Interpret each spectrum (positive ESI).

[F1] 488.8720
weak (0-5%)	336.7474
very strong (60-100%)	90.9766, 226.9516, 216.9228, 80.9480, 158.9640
Likely inorganic or metal-containing ion. Confidence 0.80. Observed at 9.2 min.

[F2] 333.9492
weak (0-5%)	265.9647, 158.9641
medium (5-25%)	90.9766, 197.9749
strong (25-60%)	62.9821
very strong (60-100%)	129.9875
Likely inorganic or metal-containing ion. Confidence 0.80. Observed at 9.2 min.

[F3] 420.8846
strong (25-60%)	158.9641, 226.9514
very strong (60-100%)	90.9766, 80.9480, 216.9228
Likely inorganic or metal-containing ion. Confidence 0.80. Observed at 9.2 min.

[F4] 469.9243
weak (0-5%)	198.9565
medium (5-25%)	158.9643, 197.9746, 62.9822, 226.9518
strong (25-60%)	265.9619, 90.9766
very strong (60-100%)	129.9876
Likely inorganic or metal-containing ion. Confidence 0.80. Observed at 9.3 min.

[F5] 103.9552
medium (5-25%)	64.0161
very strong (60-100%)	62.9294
Likely inorganic or metal-containing ion. Confidence 0.65. Observed at 9.3 min.

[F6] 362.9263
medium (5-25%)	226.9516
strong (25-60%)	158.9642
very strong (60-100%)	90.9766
Probably not a sample metabolite as such: salt cluster ion, C5H5O10Na6+. Confidence 0.94. Observed at 9.3 min.

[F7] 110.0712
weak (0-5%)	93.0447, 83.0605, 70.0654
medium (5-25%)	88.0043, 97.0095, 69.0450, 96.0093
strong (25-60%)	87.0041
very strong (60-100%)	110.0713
Tentative composition C5H8N3+. This spectrum alone may not be enough to confirm it. Observed at 9.3 min.

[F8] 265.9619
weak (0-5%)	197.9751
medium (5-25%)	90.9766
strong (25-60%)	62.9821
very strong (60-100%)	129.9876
Likely inorganic or metal-containing ion. Confidence 0.80. Observed at 9.3 min.

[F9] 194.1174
weak (0-5%)	107.0492 [C7H7O+ (C4H9NO lost)], 136.0473
medium (5-25%)	58.0656 [C3H8N+]
strong (25-60%)	135.0440 [C8H7O2+ (C3H9N lost)]
very strong (60-100%)	194.1175 [precursor]
Tentatively (4-carboxyphenyl)methyl-trimethylazanium, C[N+](C)(C)Cc1ccc(C(=O)O)cc1 (C11H16NO2, [M]+). Confidence 0.58. Observed at 9.3 min.
Structure candidates for C11H16NO2 [M]+, most likely first: (4-carboxyphenyl)methyl-trimethylazanium, C[N+](C)(C)Cc1ccc(C(=O)O)cc1 0.58; (3-carboxyphenyl)methyl-trimethylazanium, C[N+](C)(C)Cc1cccc(C(=O)O)c1 0.06; other 0.36

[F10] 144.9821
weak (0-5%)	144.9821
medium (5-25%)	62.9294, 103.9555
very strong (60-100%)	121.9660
Likely inorganic or metal-containing ion. Confidence 0.80. Observed at 9.3 min.

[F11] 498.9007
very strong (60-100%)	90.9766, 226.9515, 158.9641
Probably not a sample metabolite as such: salt cluster ion, C7H3O10F6Na6+. Confidence 0.96. Observed at 9.4 min.

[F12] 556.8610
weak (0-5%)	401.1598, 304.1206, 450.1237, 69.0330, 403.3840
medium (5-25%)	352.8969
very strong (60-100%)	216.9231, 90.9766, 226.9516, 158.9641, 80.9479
Likely inorganic or metal-containing ion. Confidence 0.80. Observed at 9.4 min.

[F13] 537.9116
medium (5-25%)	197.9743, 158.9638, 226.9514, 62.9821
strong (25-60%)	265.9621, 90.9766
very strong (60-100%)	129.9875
Likely inorganic or metal-containing ion. Confidence 0.80. Observed at 9.4 min.

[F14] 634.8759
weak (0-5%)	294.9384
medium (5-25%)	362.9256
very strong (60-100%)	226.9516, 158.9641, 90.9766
Likely inorganic or metal-containing ion. Confidence 0.80. Observed at 9.4 min.

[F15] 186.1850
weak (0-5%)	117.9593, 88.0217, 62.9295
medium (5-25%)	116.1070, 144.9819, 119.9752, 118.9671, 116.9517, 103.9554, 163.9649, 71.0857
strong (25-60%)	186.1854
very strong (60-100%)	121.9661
Likely formula C11H23NO ([M+H]+, ion C11H24NO+). Much of the strong signal is not assigned to this ion. Observed at 9.4 min.

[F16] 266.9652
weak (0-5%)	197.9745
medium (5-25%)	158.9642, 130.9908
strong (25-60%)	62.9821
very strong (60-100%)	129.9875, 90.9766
Likely inorganic or metal-containing ion. Confidence 0.80. Observed at 9.4 min.

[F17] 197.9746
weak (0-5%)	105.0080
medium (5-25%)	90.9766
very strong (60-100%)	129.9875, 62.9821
Likely inorganic or metal-containing ion. A better scan would help confirm this. Confidence 0.78. Observed at 9.5 min.

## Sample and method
MS platform: Q Exactive
Study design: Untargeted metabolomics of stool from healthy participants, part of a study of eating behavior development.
Method: C18 RP-UHPLC, Q Exactive, positive mode
Run type: blank
Title: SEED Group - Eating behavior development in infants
Keywords: Metabolomics
Accession: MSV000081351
